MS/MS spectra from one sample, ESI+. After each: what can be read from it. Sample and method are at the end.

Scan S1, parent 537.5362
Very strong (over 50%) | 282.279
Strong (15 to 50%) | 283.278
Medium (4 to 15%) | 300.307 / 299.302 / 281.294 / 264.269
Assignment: [M+H]+ of C34H68N2O2; a weak lead is N-[2-(hexadecanoylamino)ethyl]hexadecanamide, CCCCCCCCCCCCCCCC(=O)NCCNC(=O)CCCCCCCCCCCCCCC or something close to it. RT = 609 s.
Ranked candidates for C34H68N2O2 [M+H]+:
N-[2-(hexadecanoylamino)ethyl]hexadecanamide, CCCCCCCCCCCCCCCC(=O)NCCNC(=O)CCCCCCCCCCCCCCC 67%
none of these 33%
Peak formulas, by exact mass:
299.302 = C18H39N2O+
282.279 = C18H36NO+
281.294 = C18H37N2+
264.269 = C18H34N+

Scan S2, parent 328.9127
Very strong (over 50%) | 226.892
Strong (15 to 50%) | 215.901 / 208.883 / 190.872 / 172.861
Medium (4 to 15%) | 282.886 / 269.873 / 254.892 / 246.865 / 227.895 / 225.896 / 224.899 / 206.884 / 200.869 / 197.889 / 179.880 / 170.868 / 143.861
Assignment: Reads as inorganic or metal-containing ion. RT = 832 s

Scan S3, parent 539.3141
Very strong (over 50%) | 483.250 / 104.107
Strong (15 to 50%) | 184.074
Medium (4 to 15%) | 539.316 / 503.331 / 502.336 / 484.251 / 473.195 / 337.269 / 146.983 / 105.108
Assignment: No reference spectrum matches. Formula: undetermined. Precursor loses C4H8 to 483.250. Low-mass fragments fit 104.107 C5H14NO+. Commonly read as 104.107 (choline), though other structures fit. RT = 387 s

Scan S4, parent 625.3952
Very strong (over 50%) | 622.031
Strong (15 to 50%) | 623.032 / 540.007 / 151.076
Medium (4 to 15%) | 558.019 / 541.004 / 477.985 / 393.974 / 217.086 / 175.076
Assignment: Ion formula probably C34H57O10+. A better scan would help confirm this. Some main peaks are unassigned, so the spectrum may be mixed. RT = 390 s

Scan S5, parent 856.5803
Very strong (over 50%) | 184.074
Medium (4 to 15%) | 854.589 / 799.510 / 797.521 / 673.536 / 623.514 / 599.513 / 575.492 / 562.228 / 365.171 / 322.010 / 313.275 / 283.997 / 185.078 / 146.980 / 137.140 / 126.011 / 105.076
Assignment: Likely formula C50H84NO9P ([M+H-H2O]+, ion C50H83NO8P+). RT = 520 s.
Peak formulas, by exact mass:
283.997 = C10H7NO7P+

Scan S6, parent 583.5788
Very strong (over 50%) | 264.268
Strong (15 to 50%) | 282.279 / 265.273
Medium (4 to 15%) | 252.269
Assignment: A weak lead: Cer 36:1;O2, C36H71NO3, [M+NH4]+. RT = 724 s.
Peak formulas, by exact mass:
282.279 = C18H36NO+
264.268 = C18H34N+
252.269 = C17H34N+

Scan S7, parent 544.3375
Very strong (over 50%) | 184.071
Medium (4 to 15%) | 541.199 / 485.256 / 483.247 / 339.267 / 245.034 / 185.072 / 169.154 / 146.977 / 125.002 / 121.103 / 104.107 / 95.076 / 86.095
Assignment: A weak lead: LPC 20:4, C28H50NO7P, [M+H]+. RT = 408 s.
Peak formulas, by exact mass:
339.267 = C17H40O4P+
245.034 = C13H10O3P+
184.071 = C5H15NO4P+
104.107 = C5H14NO+
86.095 = C5H12N+

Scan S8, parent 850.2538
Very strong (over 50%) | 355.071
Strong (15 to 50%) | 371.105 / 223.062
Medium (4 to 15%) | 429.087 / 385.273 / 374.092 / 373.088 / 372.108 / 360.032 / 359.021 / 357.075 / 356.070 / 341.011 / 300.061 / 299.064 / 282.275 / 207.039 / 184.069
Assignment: Reads as siloxane background ion. A better scan would help confirm this. RT = 644 s

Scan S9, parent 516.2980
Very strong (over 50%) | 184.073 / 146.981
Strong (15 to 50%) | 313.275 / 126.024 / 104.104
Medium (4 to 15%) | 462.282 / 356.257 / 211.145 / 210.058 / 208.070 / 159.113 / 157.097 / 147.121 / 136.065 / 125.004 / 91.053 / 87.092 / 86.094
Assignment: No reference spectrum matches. Formula: undetermined. Low-mass fragments fit 87.092 C4H11N2+, 86.094 C5H12N+. RT = 395 s

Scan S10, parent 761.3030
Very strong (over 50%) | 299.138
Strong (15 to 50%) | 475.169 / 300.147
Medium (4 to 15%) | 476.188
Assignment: [M+H]+ of C39H44N4O12; a weak lead is Bilirubin glucuronide, C=CC1=C(C)C(=Cc2[nH]c(Cc3[nH]c(C=C4NC(=O)C(C)=C4C=C)c(C)c3CCC(=O)O)c(CCC(=O)OC3OC(C(=O)O)C(O)C(O)C3O)c2C)NC1=O or something close to it. RT = 322 s.
Ranked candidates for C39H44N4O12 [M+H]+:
Bilirubin glucuronide, C=CC1=C(C)C(=Cc2[nH]c(Cc3[nH]c(C=C4NC(=O)C(C)=C4C=C)c(C)c3CCC(=O)O)c(CCC(=O)OC3OC(C(=O)O)C(O)C(O)C3O)c2C)NC1=O 23%
mono(glucosyluronic acid)bilirubin, C=CC1=C(C)C(=Cc2[nH]c(Cc3[nH]c(C=C4NC(=O)C(C)=C4C=C)c(C)c3CCC(=O)OC3OC(C(=O)O)C(O)C(O)C3O)c(CCC(=O)O)c2C)NC1=O 21%
C=CC1=C(C)C(=Cc2[nH]c(Cc3[nH]c(C=C4NC(=O)C(C)=C4C=C)c(C)c3CCC(=O)O)c(CCC(=O)OC3C(O)C(O)OC(C(=O)O)C3O)c2C)NC1=O 3%
C=CC1=C(C)C(=Cc2[nH]c(Cc3[nH]c(C=C4NC(=O)C(C)=C4C=C)c(C)c3CCC(=O)O)c(CCC(=O)OC3C(O)OC(C(=O)O)C(O)C3O)c2C)NC1=O 3%
none of these 50%
Peak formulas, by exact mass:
300.147 = C20H18N3+
299.138 = C17H19N2O3+

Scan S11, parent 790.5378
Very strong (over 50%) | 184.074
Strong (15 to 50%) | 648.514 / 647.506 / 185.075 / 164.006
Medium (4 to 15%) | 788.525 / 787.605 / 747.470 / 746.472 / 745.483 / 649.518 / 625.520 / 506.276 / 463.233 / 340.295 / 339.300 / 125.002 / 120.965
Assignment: Ion formula probably C43H78NNaO8P+. RT = 577 s.
Peak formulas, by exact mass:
746.472 = C40H70NNaO8P+ loss of C3H8
745.483 = C41H71NaO8P+ loss of C2H7N
340.295 = C22H39NNa+

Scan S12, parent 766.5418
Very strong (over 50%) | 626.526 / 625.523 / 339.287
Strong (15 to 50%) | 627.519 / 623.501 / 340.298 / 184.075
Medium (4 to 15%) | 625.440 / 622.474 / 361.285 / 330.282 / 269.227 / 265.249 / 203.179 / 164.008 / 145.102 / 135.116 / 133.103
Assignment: Composition C43H77NO8P+; not identified further. Class: Glycerophospholipids. RT = 566 s.
Peak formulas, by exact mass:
626.526 = C37H73NO4P+
340.298 = C24H38N+
339.287 = C21H39O3+
269.227 = C20H29+
265.249 = C18H33O+
203.179 = C15H23+
184.075 = C12H10NO+
164.008 = C4H7NO4P+
145.102 = C11H13+
135.116 = C10H15+

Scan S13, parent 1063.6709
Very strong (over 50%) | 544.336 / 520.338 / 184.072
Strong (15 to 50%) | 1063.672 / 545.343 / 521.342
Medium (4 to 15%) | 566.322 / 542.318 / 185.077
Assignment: Ion formula probably C52H100N2NaO14P2+. The selected precursor is its M+2 isotope peak. RT = 383 s

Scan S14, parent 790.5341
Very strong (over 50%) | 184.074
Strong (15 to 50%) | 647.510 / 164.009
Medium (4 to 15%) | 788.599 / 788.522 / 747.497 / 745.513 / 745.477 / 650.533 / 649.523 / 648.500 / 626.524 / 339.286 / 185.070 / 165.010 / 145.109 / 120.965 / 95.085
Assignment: Ion formula probably C45H77NO8P+. RT = 587 s.
Peak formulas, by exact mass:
747.497 = C43H72O8P+ loss of C2H5N
745.513 = C44H74O7P+ loss of CH3NO
745.477 = C43H70O8P+ loss of C2H7N
649.523 = C43H69O4+
339.286 = C21H39O3+
164.009 = C4H7NO4P+
95.085 = C7H11+

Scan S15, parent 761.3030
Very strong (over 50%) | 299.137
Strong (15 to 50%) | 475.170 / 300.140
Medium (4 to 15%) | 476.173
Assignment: [M+H]+ of C39H44N4O12; a weak lead is Bilirubin glucuronide, C=CC1=C(C)C(=Cc2[nH]c(Cc3[nH]c(C=C4NC(=O)C(C)=C4C=C)c(C)c3CCC(=O)O)c(CCC(=O)OC3OC(C(=O)O)C(O)C(O)C3O)c2C)NC1=O or something close to it. RT = 342 s.
Ranked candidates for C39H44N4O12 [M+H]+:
Bilirubin glucuronide, C=CC1=C(C)C(=Cc2[nH]c(Cc3[nH]c(C=C4NC(=O)C(C)=C4C=C)c(C)c3CCC(=O)O)c(CCC(=O)OC3OC(C(=O)O)C(O)C(O)C3O)c2C)NC1=O 23%
mono(glucosyluronic acid)bilirubin, C=CC1=C(C)C(=Cc2[nH]c(Cc3[nH]c(C=C4NC(=O)C(C)=C4C=C)c(C)c3CCC(=O)OC3OC(C(=O)O)C(O)C(O)C3O)c(CCC(=O)O)c2C)NC1=O 21%
C=CC1=C(C)C(=Cc2[nH]c(Cc3[nH]c(C=C4NC(=O)C(C)=C4C=C)c(C)c3CCC(=O)O)c(CCC(=O)OC3C(O)C(O)OC(C(=O)O)C3O)c2C)NC1=O 3%
C=CC1=C(C)C(=Cc2[nH]c(Cc3[nH]c(C=C4NC(=O)C(C)=C4C=C)c(C)c3CCC(=O)O)c(CCC(=O)OC3C(O)OC(C(=O)O)C(O)C3O)c2C)NC1=O 3%
none of these 50%
Peak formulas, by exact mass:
299.137 = C17H19N2O3+

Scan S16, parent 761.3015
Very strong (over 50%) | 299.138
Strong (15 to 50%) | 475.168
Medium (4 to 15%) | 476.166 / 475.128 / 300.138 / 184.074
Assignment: [M+H]+ of C39H44N4O12; a weak lead is Bilirubin glucuronide, C=CC1=C(C)C(=Cc2[nH]c(Cc3[nH]c(C=C4NC(=O)C(C)=C4C=C)c(C)c3CCC(=O)O)c(CCC(=O)OC3OC(C(=O)O)C(O)C(O)C3O)c2C)NC1=O or something close to it. RT = 321 s.
Ranked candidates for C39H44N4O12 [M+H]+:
Bilirubin glucuronide, C=CC1=C(C)C(=Cc2[nH]c(Cc3[nH]c(C=C4NC(=O)C(C)=C4C=C)c(C)c3CCC(=O)O)c(CCC(=O)OC3OC(C(=O)O)C(O)C(O)C3O)c2C)NC1=O 23%
mono(glucosyluronic acid)bilirubin, C=CC1=C(C)C(=Cc2[nH]c(Cc3[nH]c(C=C4NC(=O)C(C)=C4C=C)c(C)c3CCC(=O)OC3OC(C(=O)O)C(O)C(O)C3O)c(CCC(=O)O)c2C)NC1=O 21%
C=CC1=C(C)C(=Cc2[nH]c(Cc3[nH]c(C=C4NC(=O)C(C)=C4C=C)c(C)c3CCC(=O)O)c(CCC(=O)OC3C(O)C(O)OC(C(=O)O)C3O)c2C)NC1=O 3%
C=CC1=C(C)C(=Cc2[nH]c(Cc3[nH]c(C=C4NC(=O)C(C)=C4C=C)c(C)c3CCC(=O)O)c(CCC(=O)OC3C(O)OC(C(=O)O)C(O)C3O)c2C)NC1=O 3%
none of these 50%
Peak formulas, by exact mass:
299.138 = C17H19N2O3+
184.074 = C12H10NO+

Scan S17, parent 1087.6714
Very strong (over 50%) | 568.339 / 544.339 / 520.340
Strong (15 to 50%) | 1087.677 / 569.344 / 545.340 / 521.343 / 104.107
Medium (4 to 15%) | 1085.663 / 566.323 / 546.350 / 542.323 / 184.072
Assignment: Ion formula probably C56H101N2O14P2+. A better scan would help confirm this. Some main peaks are unassigned, so the spectrum may be mixed. RT = 389 s

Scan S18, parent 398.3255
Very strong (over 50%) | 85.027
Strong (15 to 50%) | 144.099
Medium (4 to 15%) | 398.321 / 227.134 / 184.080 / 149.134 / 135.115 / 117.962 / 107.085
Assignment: Composition C23H44NO4+; not identified further. A better scan would help confirm this. RT = 419 s.
Peak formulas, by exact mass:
398.321 = C23H44NO4+ (precursor)
135.115 = C10H15+
107.085 = C8H11+
85.027 = C4H5O2+

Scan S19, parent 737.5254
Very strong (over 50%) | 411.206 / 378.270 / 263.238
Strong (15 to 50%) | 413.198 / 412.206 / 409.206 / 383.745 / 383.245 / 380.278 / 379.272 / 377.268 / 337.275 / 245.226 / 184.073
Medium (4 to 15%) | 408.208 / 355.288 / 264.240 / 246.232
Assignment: A weak lead: SM 36:6;O3, C41H73N2O7P, [M+H]+. A better scan would help confirm this. RT = 470 s.
Peak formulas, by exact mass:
411.206 = C20H32N2O5P+
409.206 = C17H34N2O7P+
263.238 = C18H31O+
245.226 = C18H29+
184.073 = C5H15NO4P+

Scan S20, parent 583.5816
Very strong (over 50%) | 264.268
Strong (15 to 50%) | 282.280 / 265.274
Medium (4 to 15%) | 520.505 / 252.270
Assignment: A weak lead: Cer 36:1;O2, C36H71NO3, [M+NH4]+. RT = 720 s.
Peak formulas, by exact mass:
520.505 = C34H66NO2+ loss of C2H9NO
282.280 = C18H36NO+
264.268 = C18H34N+
252.270 = C17H34N+

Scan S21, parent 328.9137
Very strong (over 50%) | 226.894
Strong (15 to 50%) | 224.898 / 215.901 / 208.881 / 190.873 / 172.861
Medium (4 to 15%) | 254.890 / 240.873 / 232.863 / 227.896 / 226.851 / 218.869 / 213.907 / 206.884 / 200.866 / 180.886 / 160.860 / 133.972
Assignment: Reads as inorganic or metal-containing ion. RT = 835 s

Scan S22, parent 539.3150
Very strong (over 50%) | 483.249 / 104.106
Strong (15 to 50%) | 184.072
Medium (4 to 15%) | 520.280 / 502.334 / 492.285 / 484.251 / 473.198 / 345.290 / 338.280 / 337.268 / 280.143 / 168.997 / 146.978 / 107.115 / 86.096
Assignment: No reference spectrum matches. Formula: undetermined. Precursor loses C4H8 to 483.249. Low-mass fragments fit 104.106 C5H14NO+, 86.096 C5H12N+. Commonly read as 104.106 (choline), though other structures fit. RT = 389 s

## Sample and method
Species: Mus musculus
MS platform: maXis
Sample metadata: material: gall bladder; background: antibiotic treated (ampicillin, vancomycin, neomycin, metronidazole); treatment: gavage of Glycocholic acid; health: healthy; extract: methanol-water (7:3); method: C18 reverse phase, ESI positive, maXis Impact HD
Data set: Antibiotic Mice All Tissue
Tags: Antibiotics, Bile Acids, Mice tissue
